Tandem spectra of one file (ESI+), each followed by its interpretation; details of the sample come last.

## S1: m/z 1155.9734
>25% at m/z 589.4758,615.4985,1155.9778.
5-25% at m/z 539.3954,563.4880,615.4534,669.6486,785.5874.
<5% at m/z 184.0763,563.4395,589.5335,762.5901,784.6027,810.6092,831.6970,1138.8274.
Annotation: The ion is C70H132NaO10+. This ion alone may not settle the call. Much of the strong signal is not assigned to this ion. RT 450 s.

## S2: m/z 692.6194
>25% at m/z 100.1124 [C6H14N+],692.6188 [C43H82NO5+ (precursor)].
5-25% at m/z 319.1934,320.1991,632.4626.
<5% at m/z 55.0575,83.0847 [C6H11+],295.1888,296.1948,322.2020,375.2166,376.2274,572.4449,577.5223 [C37H69O4+],631.4747,690.4138.
Annotation: Ion C43H82NO5+, likely [M+H]+ of C43H81NO5; structure open. A better scan would help confirm this. RT 455 s.

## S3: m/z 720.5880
>25% at m/z 579.5339 [C37H71O4+].
5-25% at m/z 184.0730 [C5H15NO4P+].
Annotation: Probably PC O-32:0, C40H82NO7P, as [M+H]+. A better scan would help confirm this. RT 429 s.

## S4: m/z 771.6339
>25% at m/z 184.0734 [C5H15NO4P+],630.5511.
5-25% at m/z 185.0757,629.5499.
Annotation: Tentatively the lipid SM 39:2;O2 (C44H87N2O6P, [M+H]+). RT 426 s.

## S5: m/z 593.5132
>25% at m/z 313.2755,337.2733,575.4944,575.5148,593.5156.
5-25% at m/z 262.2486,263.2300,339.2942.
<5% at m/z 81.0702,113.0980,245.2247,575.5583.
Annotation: The ion is C37H69O5+. A better scan would help confirm this. RT 456 s.

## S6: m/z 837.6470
>25% at m/z 184.0733 [C5H15NO4P+],750.5429 [C43H77NO7P+ (C5H13N lost)].
5-25% at m/z 185.0759,361.2722,390.2780,609.5195,652.5387,717.4537.
<5% at m/z 88.1140,186.0766,484.2838 [C25H43NO6P+],559.5192,777.5003,782.5596,816.5855.
Annotation: Probably PC O-40:6, C48H86NO7P, as [M+NH4]+. RT 407 s.

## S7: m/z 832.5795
>25% at m/z 832.5787 [C46H84NNaO8P+ (precursor)].
5-25% at m/z 649.5170,773.5044 [C43H75NaO8P+ (C3H9N lost)].
<5% at m/z 489.2402,604.5294,627.5338,633.5873,745.5488,774.6031,829.9124.
Annotation: Ion C46H84NNaO8P+, likely [M+Na]+ of C46H84NO8P; structure open. Class: Glycerophospholipids. RT 419 s.

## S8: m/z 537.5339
>25% at m/z 537.5355 [C34H69N2O2+ (precursor)].
5-25% at m/z 264.2726,265.2727,266.2781,281.2947 [C18H37N2+],282.2802 [C18H36NO+],283.2880,299.3076 [C18H39N2O+],519.5278 [C34H67N2O+ (H2O lost)].
<5% at m/z 207.1335,253.2777,254.2749,266.2640,267.2746,284.2845,310.3081.
Annotation: Ion formula probably C34H69N2O2+. RT 428 s.
Ranked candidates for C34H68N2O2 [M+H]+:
N-(1-amino-3-hydroxyoctadec-4-en-2-yl)hexadecanamide, CCCCCCCCCCCCCC=CC(O)C(CN)NC(=O)CCCCCCCCCCCCCCC 0.20
none of these 0.80

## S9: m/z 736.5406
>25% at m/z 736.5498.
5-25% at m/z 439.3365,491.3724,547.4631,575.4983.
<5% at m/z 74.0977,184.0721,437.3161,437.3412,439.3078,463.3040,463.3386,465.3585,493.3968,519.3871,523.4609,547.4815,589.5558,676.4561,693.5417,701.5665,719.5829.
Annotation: Losses from the precursor: HNCO to 693.5417. Fragments with one fitting formula: 74.0977 C4H12N+. RT 460 s.

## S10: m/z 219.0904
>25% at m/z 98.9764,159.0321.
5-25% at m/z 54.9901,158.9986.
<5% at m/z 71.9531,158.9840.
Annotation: Likely metal adduct ion. RT 453 s.

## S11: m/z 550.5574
>25% at m/z 266.2842 [C18H36N+],532.5423 [C36H70NO+ (H2O lost)],550.5542 [C36H72NO2+ (precursor)].
5-25% at m/z 284.2954 [C18H38NO+].
Annotation: Ion C36H72NO2+, likely [M+H]+ of C36H71NO2; structure open. RT 454 s.
Ranked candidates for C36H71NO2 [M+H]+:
N-[(E,2S,3R)-3-hydroxyoctadec-4-en-2-yl]octadecanamide, CCCCCCCCCCCCCC=CC(O)C(C)NC(=O)CCCCCCCCCCCCCCCCC 0.06
none of these 0.94

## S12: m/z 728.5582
>25% at m/z 337.2738 [C21H37O3+],392.2927,728.5579 [C41H79NO7P+ (precursor)].
5-25% at m/z 339.2885 [C21H39O3+],390.2783,587.5376 [C39H71O3+].
<5% at m/z 294.3151 [C20H40N+],307.2983 [C21H39O+],365.3061,460.2826 [C23H43NO6P+],710.5474 [C41H77NO6P+ (H2O lost)].
Annotation: Tentatively the lipid PE O-36:3 (C41H78NO7P, [M+H]+). RT 436 s.

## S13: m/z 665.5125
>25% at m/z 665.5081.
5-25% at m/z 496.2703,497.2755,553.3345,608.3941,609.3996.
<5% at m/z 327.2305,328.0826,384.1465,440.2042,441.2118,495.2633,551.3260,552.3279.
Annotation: The ion is C41H70NaO5+. This ion alone may not settle the call. RT 457 s.

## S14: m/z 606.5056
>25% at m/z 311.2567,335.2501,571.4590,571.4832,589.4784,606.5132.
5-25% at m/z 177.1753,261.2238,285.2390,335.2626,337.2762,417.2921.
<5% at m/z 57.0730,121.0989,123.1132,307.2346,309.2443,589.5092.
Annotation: Ion C37H68NO5+, likely [M+NH4]+ of C37H64O5; structure open. RT 408 s.

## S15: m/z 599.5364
>25% at m/z 299.2254,381.2964,382.3051,409.3289,410.3324,438.3700,466.3993,494.4300,522.4568 [C32H60NO4+ (C3H11NO lost)].
5-25% at m/z 59.0615 [C2H7N2+],300.2282,327.2528 [C19H35O4+],328.2633 [C22H34NO+],353.2719,354.2759,355.2879,384.3101,411.3458 [C25H47O4+],412.3503,437.3569,526.4507 [C31H60NO5+ (C4H11N lost)],526.4698.
Annotation: Ion formula probably C35H71N2O5+. This ion alone may not settle the call. RT 441 s.

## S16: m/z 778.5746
>25% at m/z 387.2896 [C25H39O3+],778.5727 [C45H81NO7P+ (precursor)].
5-25% at m/z 392.2938,637.5547.
<5% at m/z 294.3181,307.2997,361.2746 [C23H37O3+],389.3056 [C25H41O3+],418.3079,510.2976 [C27H45NO6P+],743.6220,760.5645 [C45H79NO6P+ (H2O lost)].
Annotation: Tentatively the lipid PE O-40:6 (C45H80NO7P, [M+H]+). RT 442 s.

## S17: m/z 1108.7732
>25% at m/z 604.5991,1090.7543 [C58H108NO17+ (H2O lost)],1108.7667 [C58H110NO18+ (precursor)].
5-25% at m/z 264.2694 [C18H34N+],586.5875,622.6115 [C40H80NO3+],766.6556 [C46H88NO7+],928.7063 [C52H98NO12+],946.7191 [C52H100NO13+].
<5% at m/z 784.6633.
Annotation: Ion C58H110NO18+, likely [M+H]+ of C58H109NO18; structure open. RT 445 s.
Ranked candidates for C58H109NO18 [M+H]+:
CCCCCCCCCCCCCC=CC(O)C(COC1OC(COC2OC(CO)C(OC3OC(CO)C(O)C(O)C3O)C(O)C2O)C(O)C(O)C1O)NC(=O)CCCCCCCCCCCCCCCCCCCCC 0.14
CCCCCCCCCCCCCC=CC(O)C(COC1OC(CO)C(OC2OC(CO)C(OC3OC(CO)C(O)C(O)C3O)C(O)C2O)C(O)C1O)NC(=O)CCCCCCCCCCCCCCCCCCCCC 0.09
CCCCCCCCCCCCCCCCCCCCCCCCCCCCCCCCCC=CC(O)C(COC1OC(CO)C(OC2OC(CO)C(OC3OC(CO)C(O)C(O)C3O)C(O)C2O)C(O)C1O)NC(C)=O 0.05
iGb3Cer d18:1/22:0, CCCCCCCCCCCCCC=CC(O)C(COC1OC(CO)C(OC2OC(CO)C(O)C(OC3OC(CO)C(O)C(O)C3O)C2O)C(O)C1O)NC(=O)CCCCCCCCCCCCCCCCCCCCC 0.04
none of these 0.68

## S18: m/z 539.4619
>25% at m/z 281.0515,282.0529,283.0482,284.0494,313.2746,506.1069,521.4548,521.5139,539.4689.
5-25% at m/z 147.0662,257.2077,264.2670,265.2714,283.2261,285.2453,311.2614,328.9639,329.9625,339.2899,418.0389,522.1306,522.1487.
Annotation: Ion formula probably C33H63O5+. RT 415 s.

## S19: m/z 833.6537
>25% at m/z 833.6475 [C47H91N2NaO6P+ (precursor)].
5-25% at m/z 650.5889,774.5767 [C44H82NNaO6P+ (C3H9N lost)].
<5% at m/z 146.9772,184.0770 [C12H10NO+],605.5409,615.5071,647.5942,648.5999,649.5208,650.5260,650.5616,746.6086,773.4684,774.4955,775.6382 [C46H89NaO5P+ (CH2N2O lost)].
Annotation: Ion C47H91N2NaO6P+, likely [M+Na]+ of C47H91N2O6P; structure open. RT 450 s.

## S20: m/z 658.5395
>25% at m/z 337.2753 [C21H37O3+],658.5404 [C41H72NO5+ (precursor)].
5-25% at m/z 269.2277 [C20H29+],287.2435,339.2921,361.2789,623.5129,641.5172 [C41H69O5+ (NH3 lost)].
<5% at m/z 119.0875,187.1463,203.1830,241.1911,245.2301,311.0432,313.2661,359.2664,361.2635,549.4661 [C38H61O2+],593.3574,640.5378,641.4875,656.3968.
Annotation: Ion formula probably C41H72NO5+. RT 433 s.

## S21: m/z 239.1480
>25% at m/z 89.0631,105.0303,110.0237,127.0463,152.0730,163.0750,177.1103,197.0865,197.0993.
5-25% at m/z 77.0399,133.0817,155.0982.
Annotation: Fragments with one fitting formula: 77.0399 C6H5+. RT 453 s.

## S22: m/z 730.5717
>25% at m/z 339.2899 [C21H39O3+],730.5727 [C41H81NO7P+ (precursor)].
5-25% at m/z 367.3198 [C23H43O3+],392.2924,589.5547 [C39H73O3+].
<5% at m/z 265.2534 [C18H33O+],294.3166 [C20H40N+],307.2966,308.2938 [C20H38NO+],364.2615,462.3071,571.5443 [C39H71O2+].
Annotation: Tentatively the lipid PE O-36:2 (C41H80NO7P, [M+H]+). RT 457 s.

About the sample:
Source: Homo sapiens
Material: subcutaneous adipose tissue
Treatment: before acute exercise
Method: QTOF positive mode
Study: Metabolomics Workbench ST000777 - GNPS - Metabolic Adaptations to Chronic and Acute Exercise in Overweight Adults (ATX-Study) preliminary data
Tags: Metabolomics Workbench, ST000777, MS analysis
